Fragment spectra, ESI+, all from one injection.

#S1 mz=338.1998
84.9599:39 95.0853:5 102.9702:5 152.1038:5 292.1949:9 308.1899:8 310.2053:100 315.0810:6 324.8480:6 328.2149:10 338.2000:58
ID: Losses from the precursor: CO to 310.2053. Small ions: 95.0853 C7H11+. RT 7.1 min.

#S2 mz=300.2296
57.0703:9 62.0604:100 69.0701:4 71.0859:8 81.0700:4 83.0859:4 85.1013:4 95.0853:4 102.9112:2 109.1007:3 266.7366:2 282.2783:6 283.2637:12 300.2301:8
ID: Likely the lipid FA 18:3 amide (C18H31NO, [M+Na]+). Another ion of the same compound would help confirm this. Confidence 0.70. RT 7.3 min.
Peak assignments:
57.0703: C4H9+
62.0604: C2H8NO+
71.0859: C5H11+
95.0853: C7H11+
300.2301: C18H31NNaO+ (precursor)

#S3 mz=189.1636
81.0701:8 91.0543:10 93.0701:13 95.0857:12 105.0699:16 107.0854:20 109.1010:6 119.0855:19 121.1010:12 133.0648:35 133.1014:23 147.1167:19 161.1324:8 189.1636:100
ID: Composition C14H21+; not identified further. Confidence 1.00. RT 7.4 min.
Peak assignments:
81.0701: C6H9+ loss of C8H12
91.0543: C7H7+ loss of C7H14
93.0701: C7H9+ loss of C7H12
95.0857: C7H11+ loss of C7H10
105.0699: C8H9+ loss of C6H12
107.0854: C8H11+ loss of C6H10
109.1010: C8H13+ loss of C6H8
119.0855: C9H11+ loss of C5H10
121.1010: C9H13+ loss of C5H8
133.1014: C10H13+ loss of C4H8
147.1167: C11H15+ loss of C3H6
161.1324: C12H17+ loss of C2H4
189.1636: C14H21+ (precursor)

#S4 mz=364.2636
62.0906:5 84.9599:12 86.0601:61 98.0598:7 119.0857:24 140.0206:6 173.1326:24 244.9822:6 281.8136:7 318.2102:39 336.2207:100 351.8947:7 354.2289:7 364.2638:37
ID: Composition C25H34NO+; not identified further. This scan alone may not settle the call. RT 7.4 min.

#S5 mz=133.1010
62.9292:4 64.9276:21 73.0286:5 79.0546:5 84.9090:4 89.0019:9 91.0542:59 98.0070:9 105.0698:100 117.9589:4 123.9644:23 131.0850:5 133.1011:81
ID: Composition C10H13+; not identified further. This scan alone may not settle the call. Confidence 0.97. RT 7.4 min.
Peak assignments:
79.0546: C6H7+ loss of C4H6
91.0542: C7H7+ loss of C3H6
105.0698: C8H9+ loss of C2H4
133.1011: C10H13+ (precursor)

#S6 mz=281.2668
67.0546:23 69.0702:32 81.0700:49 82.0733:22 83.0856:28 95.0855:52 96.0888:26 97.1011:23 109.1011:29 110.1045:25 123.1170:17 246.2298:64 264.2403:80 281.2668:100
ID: Composition C18H34NO+; not identified further. Class: Fatty Acyls. What was isolated is the M+1 isotope of that ion. Confidence 0.98. RT 7.6 min.

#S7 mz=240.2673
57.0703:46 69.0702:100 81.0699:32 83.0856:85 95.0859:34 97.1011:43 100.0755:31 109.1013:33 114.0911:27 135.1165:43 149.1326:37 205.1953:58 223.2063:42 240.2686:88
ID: Tentative composition C16H34N+. Confidence 0.78. RT 7.9 min.
Peak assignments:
57.0703: C4H9+ loss of C12H25N
69.0702: C5H9+ loss of C11H25N
81.0699: C6H9+ loss of C10H25N
83.0856: C6H11+ loss of C10H23N
95.0859: C7H11+ loss of C9H23N
97.1011: C7H13+ loss of C9H21N
109.1013: C8H13+ loss of C8H21N
240.2686: C16H34N+ (precursor)

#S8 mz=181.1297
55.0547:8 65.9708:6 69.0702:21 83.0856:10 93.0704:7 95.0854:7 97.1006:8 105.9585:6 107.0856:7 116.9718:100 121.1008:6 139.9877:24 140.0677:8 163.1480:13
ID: Small ions: 97.1006 C7H13+, 83.0856 C6H11+, 69.0702 C5H9+, 55.0547 C4H7+. RT 8.0 min.

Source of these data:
Source given for the study: environmental samples
Instrument: Q Exactive
Sample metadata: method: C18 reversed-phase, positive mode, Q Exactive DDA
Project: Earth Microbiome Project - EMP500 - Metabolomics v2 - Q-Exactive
